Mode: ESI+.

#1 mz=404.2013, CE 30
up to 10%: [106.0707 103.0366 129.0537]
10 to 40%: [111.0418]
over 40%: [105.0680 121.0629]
Likely formula C22H26O6 ([M+NH4]+, ion C22H30NO6+). This ion alone may not settle the call. Estimated probability 0.77. RT 5.8 min.
Annotated peaks: 129.0537: C6H9O3+; 121.0629: C8H9O+; 105.0680: C8H9+

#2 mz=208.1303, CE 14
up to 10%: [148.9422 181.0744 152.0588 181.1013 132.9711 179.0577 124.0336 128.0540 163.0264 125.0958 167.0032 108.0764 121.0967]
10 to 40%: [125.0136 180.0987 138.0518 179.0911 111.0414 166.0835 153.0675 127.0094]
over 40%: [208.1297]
Neutral losses: C2H4 to 180.0987, C3H6 to 166.0835. Small ions: 125.0958 C8H13O+. RT 5.8 min.

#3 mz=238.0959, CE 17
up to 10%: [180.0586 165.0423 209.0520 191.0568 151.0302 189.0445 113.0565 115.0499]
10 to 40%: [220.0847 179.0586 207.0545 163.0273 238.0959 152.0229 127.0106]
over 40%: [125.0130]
Neutral losses: H2O to 220.0847, CH5N to 207.0545. RT 5.8 min.

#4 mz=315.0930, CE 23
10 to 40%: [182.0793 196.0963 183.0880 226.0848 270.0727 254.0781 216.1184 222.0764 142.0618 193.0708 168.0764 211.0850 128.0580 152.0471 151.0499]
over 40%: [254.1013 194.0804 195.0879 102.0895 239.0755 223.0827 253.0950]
Neutral losses: CH3NO to 270.0727. RT 5.8 min.

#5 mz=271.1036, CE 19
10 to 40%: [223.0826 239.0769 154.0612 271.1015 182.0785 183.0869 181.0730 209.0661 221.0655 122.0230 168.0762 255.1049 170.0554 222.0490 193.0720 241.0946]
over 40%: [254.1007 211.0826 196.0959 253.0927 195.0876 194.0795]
Neutral losses: H2O to 253.0927, CH4O to 239.0769, C2H4O2 to 211.0826. Ranked ion formulas (unconfirmed): C8H20N2O6P+ (89% of fragment height); C13H16N2NaO3+ (89% of fragment height). RT 5.9 min.

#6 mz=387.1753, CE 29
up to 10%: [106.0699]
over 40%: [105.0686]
[M+H]+ of C22H26O6; best candidate, uncertain: Cc1ccc(C2OC3COC(c4ccc(C)cc4)OC3C(C(O)CO)O2)cc1. Estimated probability 0.59. RT 6.0 min.
Annotated peaks: 105.0686: C8H9+
Chance of each structure for C22H26O6 [M+H]+: Cc1ccc(C2OC3COC(c4ccc(C)cc4)OC3C(C(O)CO)O2)cc1 59%; something else 41%

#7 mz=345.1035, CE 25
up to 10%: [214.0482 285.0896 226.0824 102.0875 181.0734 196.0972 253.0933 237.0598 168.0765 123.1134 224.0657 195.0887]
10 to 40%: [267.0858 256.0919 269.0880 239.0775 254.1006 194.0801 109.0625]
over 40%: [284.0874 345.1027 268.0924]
Ranked ion formulas (unconfirmed): C15H16F3N2O4+ (88% of fragment height). RT 6.0 min.

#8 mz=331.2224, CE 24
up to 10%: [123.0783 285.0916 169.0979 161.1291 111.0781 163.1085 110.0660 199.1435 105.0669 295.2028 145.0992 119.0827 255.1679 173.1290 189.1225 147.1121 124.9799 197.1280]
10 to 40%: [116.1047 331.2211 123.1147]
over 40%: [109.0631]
Likely formula C21H30O3 ([M+H]+, ion C21H31O3+). A better scan would help confirm this. Estimated probability 0.89. RT 6.0 min.
Annotated peaks: 331.2211: C21H31O3+ (precursor); 295.2028: C21H27O+ (loss of 2 H2O); 145.0992: C11H13+ (loss of C10H18O3); 109.0631: C7H9O+
Chance of each structure for C21H30O3 [M+H]+: hydroxyprogesterone, CC(=O)C1(O)CCC2C3CCC4=CC(=O)CCC4(C)C3CCC21C 30%; 16alpha-hydroxyprogesterone, CC(=O)C1C(O)CC2C3CCC4=CC(=O)CCC4(C)C3CCC21C 13%; CC1CC2C(C(=O)CO)CCC2C2CCC3=CC(=O)CCC3(C)C12 6%; CC(=O)C1CCC2(O)C3CCC4=CC(=O)CCC4(C)C3CCC12C 4%; 12b-hydroxy-pregn-4-en-3,20-dione, CC(=O)C1CCC2C3CCC4=CC(=O)CCC4(C)C3CC(O)C12C 4%; something else 43%

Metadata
Sample origin: Homo sapiens
MS platform: Agilent 6550 QTOF
Sample: method: RPLC positive mode; material: follicular fluid; clinical group: unexplained infertility; fertility status: UI; sample source: Follicular fluid
Title: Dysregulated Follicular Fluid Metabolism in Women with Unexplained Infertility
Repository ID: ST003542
